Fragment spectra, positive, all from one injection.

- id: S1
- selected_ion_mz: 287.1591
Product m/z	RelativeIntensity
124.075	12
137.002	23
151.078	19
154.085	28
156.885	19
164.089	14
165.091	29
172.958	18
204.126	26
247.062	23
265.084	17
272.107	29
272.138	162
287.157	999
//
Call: Candidate ion formulas, none certain: C13H23N2O5+ (47% of fragment height). RT = 2.9 min

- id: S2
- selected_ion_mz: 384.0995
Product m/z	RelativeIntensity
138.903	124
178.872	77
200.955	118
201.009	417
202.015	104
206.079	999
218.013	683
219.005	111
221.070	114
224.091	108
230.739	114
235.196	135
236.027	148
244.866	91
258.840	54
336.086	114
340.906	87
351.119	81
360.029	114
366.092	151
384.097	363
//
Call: [M+Na]+ of C17H19N3O4S; best candidate, uncertain: 5-hydroxyomeprazole, COc1ccc2nc([S+]([O-])Cc3ncc(CO)c(OC)c3C)[nH]c2c1. Class: Benzimidazoles. This ion alone may not settle the call. RT = 2.6 min

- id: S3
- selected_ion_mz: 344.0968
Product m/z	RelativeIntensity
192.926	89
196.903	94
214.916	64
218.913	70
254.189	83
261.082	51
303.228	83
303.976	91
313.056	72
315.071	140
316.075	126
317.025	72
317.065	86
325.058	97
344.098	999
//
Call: Neutral losses: CH5N to 313.056. Best ion formula, uncertain: C18H16ClFN3O+. This scan alone may not settle the call. RT = 2.5 min

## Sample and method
Organism: Homo sapiens
Acquired on: maXis
Run details: run type: standard
Data set: DrugMetabolism
